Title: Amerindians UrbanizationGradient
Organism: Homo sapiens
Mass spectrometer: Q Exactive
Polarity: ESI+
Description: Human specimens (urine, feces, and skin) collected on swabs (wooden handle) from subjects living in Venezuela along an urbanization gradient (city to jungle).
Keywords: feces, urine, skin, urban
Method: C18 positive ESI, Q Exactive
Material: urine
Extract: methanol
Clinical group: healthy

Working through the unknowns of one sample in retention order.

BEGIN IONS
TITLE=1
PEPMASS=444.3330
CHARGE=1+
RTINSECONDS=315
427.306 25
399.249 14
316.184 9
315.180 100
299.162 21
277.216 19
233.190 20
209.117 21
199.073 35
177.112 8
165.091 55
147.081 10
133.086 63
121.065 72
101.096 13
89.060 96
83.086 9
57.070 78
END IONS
Likely CC(C)(C)CC(C)(C)c1ccc(OCCOCCOCCOCCOCCO)cc1 (C24H42O6, [M+NH4]+).
Possible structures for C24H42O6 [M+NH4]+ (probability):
  CC(C)(C)CC(C)(C)c1ccc(OCCOCCOCCOCCOCCO)cc1 (75%)
  other (25%)
Annotated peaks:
  57.070 = C4H9+ (*C(C)(C)C)
  83.086 = C6H11+
  101.096 = C6H13O+
  121.065 = C8H9O+
  147.081 = C10H11O+
  165.091 = C10H13O2+
  209.117 = C12H17O3+
  233.190 = C16H25O+ (*CCOc1ccc(C(C)(C)CC(C)(C)C)cc1)
  315.180 = C16H27O6+ (*c1ccc(OCCOCCOCCOCCOCCO)cc1)
  427.306 = C24H43O6+ (loss of NH3)

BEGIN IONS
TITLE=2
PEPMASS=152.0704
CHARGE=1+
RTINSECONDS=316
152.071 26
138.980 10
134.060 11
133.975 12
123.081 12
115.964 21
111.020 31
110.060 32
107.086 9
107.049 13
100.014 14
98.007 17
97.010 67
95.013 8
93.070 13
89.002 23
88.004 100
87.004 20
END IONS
Best ion formula, uncertain: C8H10NO2+. Some main peaks are unassigned, so the spectrum may be mixed.

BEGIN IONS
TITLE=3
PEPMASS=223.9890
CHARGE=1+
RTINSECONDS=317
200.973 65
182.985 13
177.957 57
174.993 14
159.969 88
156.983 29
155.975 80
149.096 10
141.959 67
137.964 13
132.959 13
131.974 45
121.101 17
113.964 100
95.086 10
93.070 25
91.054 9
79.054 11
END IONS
Reads as inorganic or metal-containing ion.

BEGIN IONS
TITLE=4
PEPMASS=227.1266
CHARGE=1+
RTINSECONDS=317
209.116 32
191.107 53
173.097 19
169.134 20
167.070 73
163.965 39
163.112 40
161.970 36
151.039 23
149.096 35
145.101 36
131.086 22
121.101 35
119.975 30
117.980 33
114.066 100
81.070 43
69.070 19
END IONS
Best ion formula, uncertain: C12H19O4+. A better scan would help confirm this.
Annotated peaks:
  69.070 = C5H9+
  81.070 = C6H9+
  121.101 = C9H13+
  131.086 = C10H11+ (loss of C2H8O4)
  145.101 = C11H13+ (loss of CH6O4)
  149.096 = C10H13O+ (loss of C2H6O3)
  163.112 = C11H15O+ (loss of CH2O2 + H2O)
  167.070 = C9H11O3+ (loss of C3H8O)
  173.097 = C12H13O+ (loss of 3 H2O)
  191.107 = C12H15O2+ (loss of 2 H2O)
  209.116 = C12H17O3+ (loss of H2O)

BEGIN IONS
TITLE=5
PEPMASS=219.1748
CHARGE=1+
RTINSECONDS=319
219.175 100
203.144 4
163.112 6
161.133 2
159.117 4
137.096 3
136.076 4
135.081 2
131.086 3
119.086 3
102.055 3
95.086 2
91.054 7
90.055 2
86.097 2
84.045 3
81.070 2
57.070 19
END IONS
Precursor loses C4H8 to 163.112. Small ions: 161.133 C12H17+, 159.117 C12H15+, 131.086 C10H11+, 119.086 C9H11+, 95.086 C7H11+, 91.054 C7H7+, 81.070 C6H9+, 57.070 C4H9+. Possible markers: 91.054 (benzyl or tropylium). No confident formula. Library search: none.

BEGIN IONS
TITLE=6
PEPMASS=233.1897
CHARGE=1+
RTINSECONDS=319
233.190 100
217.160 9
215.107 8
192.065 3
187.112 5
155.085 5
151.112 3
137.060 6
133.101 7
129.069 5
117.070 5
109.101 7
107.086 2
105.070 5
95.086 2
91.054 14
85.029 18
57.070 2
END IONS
Best ion formula, uncertain: C16H25O+.
Annotated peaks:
  57.070 = C4H9+
  91.054 = C7H7+
  95.086 = C7H11+
  105.070 = C8H9+
  107.086 = C8H11+
  109.101 = C8H13+
  117.070 = C9H9+
  133.101 = C10H13+
  151.112 = C10H15O+ (loss of C6H10)
  217.160 = C15H21O+ (loss of CH4)
  233.190 = precursor

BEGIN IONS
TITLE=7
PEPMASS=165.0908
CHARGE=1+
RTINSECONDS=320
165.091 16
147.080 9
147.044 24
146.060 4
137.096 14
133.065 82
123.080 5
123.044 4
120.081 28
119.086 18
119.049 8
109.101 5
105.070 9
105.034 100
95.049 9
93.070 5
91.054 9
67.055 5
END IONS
Precursor loses CO to 137.096, CH4O to 133.065, CH2O2 to 119.086. Candidate ion formulas, none certain: C10H13O2+ (77% of fragment height). Under C10H13O2+: fragments: 147.080 C10H11O+, 137.096 C9H13O+, 133.065 C9H9O+, 123.080 C8H11O+, 123.044 C7H7O2+, 119.086 C9H11+, 119.049 C8H7O+, 109.101 C8H13+, 105.070 C8H9+, 105.034 C7H5O+, 95.049 C6H7O+, 93.070 C7H9+, 91.054 C7H7+, 67.055 C5H7+. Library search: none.

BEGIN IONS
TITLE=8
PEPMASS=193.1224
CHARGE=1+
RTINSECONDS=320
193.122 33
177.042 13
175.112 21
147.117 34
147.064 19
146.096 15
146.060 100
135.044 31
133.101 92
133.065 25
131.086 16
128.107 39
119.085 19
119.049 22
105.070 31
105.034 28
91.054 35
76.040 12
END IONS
The ion is C12H17O2+.
Possible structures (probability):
  Jasmonic acid, CCC=CCC1C(=O)CCC1CC(=O)O as [M+H-H2O]+ (27%)
  CC1(C)C2CC=C(C=CC(=O)O)C1C2 as [M+H]+ (8%)
  other (65%)
Annotated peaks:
  91.054 = C7H7+
  105.034 = C7H5O+ (loss of C5H12O)
  105.070 = C8H9+ (loss of C4H8O2)
  119.049 = C8H7O+ (loss of C4H10O)
  119.085 = C9H11+ (loss of C3H6O2)
  131.086 = C10H11+ (loss of C2H6O2)
  133.065 = C9H9O+ (loss of C3H8O)
  133.101 = C10H13+ (loss of C2H4O2)
  135.044 = C8H7O2+ (loss of C4H10)
  147.117 = C11H15+ (loss of CH2O2)
  175.112 = C12H15O+ (loss of H2O)
  193.122 = precursor

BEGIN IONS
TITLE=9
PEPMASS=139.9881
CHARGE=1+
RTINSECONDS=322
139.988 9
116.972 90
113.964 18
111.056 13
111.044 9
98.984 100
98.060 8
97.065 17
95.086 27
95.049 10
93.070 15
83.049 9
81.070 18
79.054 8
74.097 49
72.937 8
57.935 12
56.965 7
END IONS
Reads as inorganic or metal-containing ion. A better scan would help confirm this.

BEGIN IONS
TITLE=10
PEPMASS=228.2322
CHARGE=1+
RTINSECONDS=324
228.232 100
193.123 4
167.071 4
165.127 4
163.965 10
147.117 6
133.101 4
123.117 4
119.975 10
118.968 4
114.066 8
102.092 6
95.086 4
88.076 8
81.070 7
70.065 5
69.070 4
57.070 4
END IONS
Best ion formula, uncertain: C14H30NO+.

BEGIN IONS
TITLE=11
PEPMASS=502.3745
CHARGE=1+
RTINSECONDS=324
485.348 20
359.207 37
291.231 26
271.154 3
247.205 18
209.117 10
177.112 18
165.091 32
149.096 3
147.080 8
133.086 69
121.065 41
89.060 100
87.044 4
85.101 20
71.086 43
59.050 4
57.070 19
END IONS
[M+NH4]+ of C27H48O7; a weak lead is CCCCCCCCCc1ccc(OCCOCCOCCOCCOCCOCCO)cc1 or something close to it.
Possible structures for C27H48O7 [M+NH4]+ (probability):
  CCCCCCC(C)(C)c1ccc(OCCOCCOCCOCCOCCOCCO)cc1 (21%)
  CCCCCCCCCc1ccc(OCCOCCOCCOCCOCCOCCO)cc1 (14%)
  other (65%)
Annotated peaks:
  57.070 = C4H9+
  59.050 = C3H7O+
  71.086 = C5H11+
  85.101 = C6H13+
  121.065 = C8H9O+
  147.080 = C10H11O+
  165.091 = C10H13O2+
  209.117 = C12H17O3+
  247.205 = C17H27O+
  359.207 = C18H31O7+
  485.348 = C27H49O7+ (loss of NH3)

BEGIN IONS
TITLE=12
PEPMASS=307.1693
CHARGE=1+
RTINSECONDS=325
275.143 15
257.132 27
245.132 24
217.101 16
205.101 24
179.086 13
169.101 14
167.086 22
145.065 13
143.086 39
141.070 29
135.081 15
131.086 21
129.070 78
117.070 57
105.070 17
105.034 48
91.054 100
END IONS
C21H23O2+; most likely C21H22O2 as [M+H]+. No structure assigned.
Annotated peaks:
  91.054 = C7H7+
  105.034 = C7H5O+
  105.070 = C8H9+
  117.070 = C9H9+
  129.070 = C10H9+
  131.086 = C10H11+
  135.081 = C9H11O+
  141.070 = C11H9+
  143.086 = C11H11+
  145.065 = C10H9O+
  167.086 = C13H11+
  169.101 = C13H13+
  179.086 = C14H11+
  205.101 = C16H13+
  217.101 = C17H13+ (loss of C4H10O2)
  245.132 = C19H17+ (loss of C2H6O2)
  257.132 = C20H17+ (loss of CH6O2)
  275.143 = C20H19O+ (loss of CH4O)

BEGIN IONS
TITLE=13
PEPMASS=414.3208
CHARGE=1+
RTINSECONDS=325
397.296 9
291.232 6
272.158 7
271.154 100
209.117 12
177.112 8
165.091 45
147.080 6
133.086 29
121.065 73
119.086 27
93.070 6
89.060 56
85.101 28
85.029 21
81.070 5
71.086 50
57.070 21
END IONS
C23H44NO5+; most likely C23H40O5 as [M+NH4]+. No structure assigned.
Possible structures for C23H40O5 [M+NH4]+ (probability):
  CCCCCCC(C)(C)c1ccc(OCCOCCOCCOCCO)cc1 (30%)
  other (70%)
Annotated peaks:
  57.070 = C4H9+
  71.086 = C5H11+
  81.070 = C6H9+
  85.029 = C4H5O2+
  85.101 = C6H13+
  93.070 = C7H9+
  119.086 = C9H11+
  121.065 = C8H9O+
  147.080 = C10H11O+
  165.091 = C10H13O2+
  209.117 = C12H17O3+
  271.154 = C14H23O5+
  397.296 = C23H41O5+ (loss of NH3)

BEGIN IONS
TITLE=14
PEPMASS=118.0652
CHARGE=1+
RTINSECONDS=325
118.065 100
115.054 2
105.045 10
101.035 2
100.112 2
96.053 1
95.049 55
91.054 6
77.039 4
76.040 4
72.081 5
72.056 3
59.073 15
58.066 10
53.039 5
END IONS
The ion is C8H8N+.

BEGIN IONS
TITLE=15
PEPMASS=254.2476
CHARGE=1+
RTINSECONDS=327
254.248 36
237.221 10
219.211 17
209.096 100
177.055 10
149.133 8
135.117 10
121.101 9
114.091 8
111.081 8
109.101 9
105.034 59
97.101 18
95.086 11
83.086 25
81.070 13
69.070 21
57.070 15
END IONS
The ion is C16H32NO+.

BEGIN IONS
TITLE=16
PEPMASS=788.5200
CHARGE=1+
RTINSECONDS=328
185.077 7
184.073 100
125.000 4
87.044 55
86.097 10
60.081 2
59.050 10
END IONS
Best ion formula, uncertain: C43H76NNaO8P+. Another ion of the same compound would help confirm this.
Annotated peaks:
  59.050 = C3H7O+
  86.097 = C5H12N+
  87.044 = C4H7O2+

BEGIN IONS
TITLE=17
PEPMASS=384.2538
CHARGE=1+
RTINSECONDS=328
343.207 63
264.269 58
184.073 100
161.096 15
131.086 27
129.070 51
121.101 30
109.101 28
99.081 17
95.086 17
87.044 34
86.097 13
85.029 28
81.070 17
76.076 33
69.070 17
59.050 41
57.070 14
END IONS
Small ions: 131.086 C10H11+, 129.070 C10H9+, 121.101 C9H13+, 109.101 C8H13+, 95.086 C7H11+, 87.044 C4H7O2+, 86.097 C5H12N+, 85.029 C4H5O2+, 81.070 C6H9+, 76.076 C3H10NO+, 69.070 C5H9+, 59.050 C3H7O+, 57.070 C4H9+. No confident formula. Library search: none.

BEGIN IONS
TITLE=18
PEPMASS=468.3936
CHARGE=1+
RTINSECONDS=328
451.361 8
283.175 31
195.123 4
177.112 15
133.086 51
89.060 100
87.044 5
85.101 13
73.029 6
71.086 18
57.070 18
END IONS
Small ions: 89.060 C4H9O2+, 85.101 C6H13+, 73.029 C3H5O2+, 71.086 C5H11+, 57.070 C4H9+. Possible markers: 89.060 (polyethylene glycol unit). No confident formula. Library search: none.

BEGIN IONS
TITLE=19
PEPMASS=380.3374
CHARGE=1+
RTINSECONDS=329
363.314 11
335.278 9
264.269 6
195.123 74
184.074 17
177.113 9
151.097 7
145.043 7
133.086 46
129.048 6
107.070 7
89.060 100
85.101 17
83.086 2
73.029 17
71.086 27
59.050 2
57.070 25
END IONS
[M+NH4]+ of C20H42O5; probably 3,6,9,12-Tetraoxatetracosan-1-ol, CCCCCCCCCCCCOCCOCCOCCOCCO or a near isomer.
Possible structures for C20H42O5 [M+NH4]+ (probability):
  3,6,9,12-Tetraoxatetracosan-1-ol, CCCCCCCCCCCCOCCOCCOCCOCCO (78%)
  2-[2-[2-[2-(5-methylundecoxy)ethoxy]ethoxy]ethoxy]ethanol, CCCCCCC(C)CCCCOCCOCCOCCOCCO (5%)
  other (17%)
Annotated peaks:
  57.070 = C4H9+
  71.086 = C5H11+
  73.029 = C3H5O2+
  85.101 = C6H13+
  107.070 = C4H11O3+
  151.097 = C6H15O4+
  195.123 = C8H19O5+
  264.269 = C18H34N+
  335.278 = C18H39O5+ (loss of C2H7N)

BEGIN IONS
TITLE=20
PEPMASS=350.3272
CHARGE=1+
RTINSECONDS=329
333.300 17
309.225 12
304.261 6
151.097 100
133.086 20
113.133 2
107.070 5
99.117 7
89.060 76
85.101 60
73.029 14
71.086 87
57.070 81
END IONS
[M+NH4]+ of C19H40O4; a weak lead is 2-[2-(2-tridecoxyethoxy)ethoxy]ethanol, CCCCCCCCCCCCCOCCOCCOCCO or something close to it.
Possible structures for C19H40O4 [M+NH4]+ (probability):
  2-[2-(2-tridecoxyethoxy)ethoxy]ethanol, CCCCCCCCCCCCCOCCOCCOCCO (58%)
  2-[2-[2-(11-methyldodecoxy)ethoxy]ethoxy]ethanol, CC(C)CCCCCCCCCCOCCOCCOCCO (7%)
  other (35%)
Annotated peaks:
  57.070 = C4H9+
  71.086 = C5H11+
  73.029 = C3H5O2+
  85.101 = C6H13+
  99.117 = C7H15+
  107.070 = C4H11O3+
  151.097 = C6H15O4+
  333.300 = C19H41O4+ (loss of NH3)

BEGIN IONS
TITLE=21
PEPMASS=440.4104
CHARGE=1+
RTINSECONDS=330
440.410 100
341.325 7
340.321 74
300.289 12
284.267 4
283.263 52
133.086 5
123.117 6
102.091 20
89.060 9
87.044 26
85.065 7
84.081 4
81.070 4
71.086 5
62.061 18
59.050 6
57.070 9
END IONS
C27H54NO3+; most likely C27H53NO3 as [M+H]+. No structure assigned.
Possible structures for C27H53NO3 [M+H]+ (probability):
  CCCCCCCCCCCCCCCC(=O)OCCN1C(C)(C)CC(O)CC1(C)C (in silico) (13%)
  other (87%)
Annotated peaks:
  57.070 = C4H9+
  59.050 = C3H7O+
  62.061 = C2H8NO+
  71.086 = C5H11+
  81.070 = C6H9+
  84.081 = C5H10N+
  85.065 = C5H9O+
  87.044 = C4H7O2+
  102.091 = C5H12NO+
  123.117 = C9H15+
  283.263 = C18H35O2+
  300.289 = C18H38NO2+
  340.321 = C21H42NO2+
  440.410 = precursor

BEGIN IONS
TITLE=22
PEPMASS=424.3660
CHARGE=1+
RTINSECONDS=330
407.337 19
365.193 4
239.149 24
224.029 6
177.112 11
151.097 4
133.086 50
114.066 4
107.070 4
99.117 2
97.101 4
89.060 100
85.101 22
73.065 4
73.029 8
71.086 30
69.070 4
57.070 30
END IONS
[M+NH4]+ of C22H46O6; a weak lead is Laureth-5, CCCCCCCCCCCCOCCOCCOCCOCCOCCO or something close to it. Class: Organooxygen compounds.
Possible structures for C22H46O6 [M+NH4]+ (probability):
  Laureth-5, CCCCCCCCCCCCOCCOCCOCCOCCOCCO (69%)
  CCCCCC(C)CCCCCOCCOCCOCCOCCOCCO (7%)
  CCCCCCCCC(C)CCOCCOCCOCCOCCOCCO (6%)
  CCCCCCC(C)CCCCOCCOCCOCCOCCOCCO (3%)
  other (15%)
Annotated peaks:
  57.070 = C4H9+
  69.070 = C5H9+
  71.086 = C5H11+
  73.029 = C3H5O2+
  85.101 = C6H13+
  107.070 = C4H11O3+
  151.097 = C6H15O4+
  239.149 = C10H23O6+
  407.337 = C22H47O6+ (loss of NH3)

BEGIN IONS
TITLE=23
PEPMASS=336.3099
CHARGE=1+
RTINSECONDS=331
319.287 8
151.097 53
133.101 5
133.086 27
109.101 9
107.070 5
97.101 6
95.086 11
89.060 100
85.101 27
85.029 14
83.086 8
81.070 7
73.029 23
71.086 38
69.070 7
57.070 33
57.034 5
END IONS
[M+NH4]+ of C18H38O4; probably Triethylene Glycol Monododecyl Ether, CCCCCCCCCCCCOCCOCCOCCO or a near isomer.
Possible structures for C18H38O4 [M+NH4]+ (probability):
  Triethylene Glycol Monododecyl Ether, CCCCCCCCCCCCOCCOCCOCCO (77%)
  2-[2-[2-(10-methylundecoxy)ethoxy]ethoxy]ethanol, CC(C)CCCCCCCCCOCCOCCOCCO (3%)
  other (20%)
Annotated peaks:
  57.034 = C3H5O+
  57.070 = C4H9+
  69.070 = C5H9+
  71.086 = C5H11+
  73.029 = C3H5O2+
  81.070 = C6H9+
  83.086 = C6H11+
  85.029 = C4H5O2+
  85.101 = C6H13+
  95.086 = C7H11+
  97.101 = C7H13+
  107.070 = C4H11O3+
  109.101 = C8H13+
  133.101 = C10H13+
  151.097 = C6H15O4+

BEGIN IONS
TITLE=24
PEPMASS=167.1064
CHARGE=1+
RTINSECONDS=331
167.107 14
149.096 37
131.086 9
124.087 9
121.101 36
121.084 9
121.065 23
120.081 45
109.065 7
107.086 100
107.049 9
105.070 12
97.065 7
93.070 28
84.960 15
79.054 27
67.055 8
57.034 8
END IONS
Precursor loses H2O to 149.096, CH2O2 to 121.101, C2H6O to 121.065, C2H4O2 to 107.086. Small ions: 121.101 C9H13+, 120.081 C8H10N+, 109.065 C7H9O+, 107.086 C8H11+, 107.049 C7H7O+, 105.070 C8H9+, 93.070 C7H9+, 79.054 C6H7+, 67.055 C5H7+, 57.034 C3H5O+. Possible markers: 120.081 (phenylalanine immonium). No confident formula. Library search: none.

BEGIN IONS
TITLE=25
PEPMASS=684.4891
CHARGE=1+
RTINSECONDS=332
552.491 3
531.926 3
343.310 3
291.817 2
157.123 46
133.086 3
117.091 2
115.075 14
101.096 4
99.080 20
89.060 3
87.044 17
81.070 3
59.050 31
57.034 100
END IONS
Best ion formula, uncertain: C34H70NO12+.
Annotated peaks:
  57.034 = C3H5O+
  59.050 = C3H7O+
  87.044 = C4H7O2+
  99.080 = C6H11O+
  115.075 = C6H11O2+
  157.123 = C9H17O2+
